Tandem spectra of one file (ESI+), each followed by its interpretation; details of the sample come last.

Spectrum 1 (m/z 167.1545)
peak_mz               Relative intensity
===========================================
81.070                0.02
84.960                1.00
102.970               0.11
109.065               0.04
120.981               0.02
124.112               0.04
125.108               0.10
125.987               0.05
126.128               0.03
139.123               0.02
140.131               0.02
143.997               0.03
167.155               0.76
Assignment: Tentative composition C10H19N2+. This spectrum alone may not be enough to confirm it. Some main peaks are unassigned, so the spectrum may be mixed. RT = 3.9 min

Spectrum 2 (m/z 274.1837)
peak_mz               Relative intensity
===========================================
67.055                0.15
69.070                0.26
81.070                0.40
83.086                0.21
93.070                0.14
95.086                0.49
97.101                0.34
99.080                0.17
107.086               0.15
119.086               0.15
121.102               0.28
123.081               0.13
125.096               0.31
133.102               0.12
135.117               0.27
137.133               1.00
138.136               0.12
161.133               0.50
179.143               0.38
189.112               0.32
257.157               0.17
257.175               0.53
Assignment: The ion is C14H28NO2S+. A better scan would help confirm this. Confidence 0.90. RT = 4.0 min.
Assigned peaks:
- m/z 257.157 C14H25O2S+ (NH3 lost)
- m/z 179.143 C12H19O+ (C2H9NOS lost)
- m/z 161.133 C12H17+
- m/z 137.133 C10H17+
- m/z 135.117 C10H15+
- m/z 133.102 C10H13+
- m/z 125.096 C8H13O+
- m/z 123.081 C8H11O+
- m/z 121.102 C9H13+
- m/z 119.086 C9H11+
- m/z 107.086 C8H11+
- m/z 99.080 C6H11O+
- m/z 97.101 C7H13+
- m/z 95.086 C7H11+
- m/z 93.070 C7H9+
- m/z 83.086 C6H11+
- m/z 81.070 C6H9+
- m/z 69.070 C5H9+
- m/z 67.055 C5H7+

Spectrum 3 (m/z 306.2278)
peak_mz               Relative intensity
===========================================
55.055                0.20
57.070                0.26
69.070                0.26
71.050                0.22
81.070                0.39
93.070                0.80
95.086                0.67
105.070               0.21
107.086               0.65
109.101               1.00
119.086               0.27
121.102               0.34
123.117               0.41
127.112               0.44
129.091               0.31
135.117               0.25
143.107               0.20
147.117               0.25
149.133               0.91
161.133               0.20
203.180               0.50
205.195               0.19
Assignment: C15H32NO5+; most likely C15H28O5 as [M+NH4]+. No structure assigned. A better scan would help confirm this. Confidence 0.93. RT = 4.0 min.
Assigned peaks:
- m/z 161.133 C12H17+
- m/z 149.133 C11H17+
- m/z 147.117 C11H15+
- m/z 143.107 C8H15O2+
- m/z 135.117 C10H15+
- m/z 129.091 C7H13O2+
- m/z 127.112 C8H15O+
- m/z 123.117 C9H15+
- m/z 121.102 C9H13+
- m/z 119.086 C9H11+
- m/z 109.101 C8H13+
- m/z 107.086 C8H11+
- m/z 105.070 C8H9+
- m/z 95.086 C7H11+
- m/z 93.070 C7H9+
- m/z 81.070 C6H9+
- m/z 71.050 C4H7O+
- m/z 69.070 C5H9+
- m/z 57.070 C4H9+
- m/z 55.055 C4H7+
Ranked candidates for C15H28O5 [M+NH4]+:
- neopentyl glycol sebacate, CC(C)(CO)COC(=O)CCCCCCCCC(=O)O: 0.39
- not listed: 0.61

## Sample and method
Source: Homo sapiens
MS platform: Q Exactive
Study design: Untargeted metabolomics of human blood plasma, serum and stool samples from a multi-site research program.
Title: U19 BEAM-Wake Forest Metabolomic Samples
Tags: Serum, Plasma, Fecal
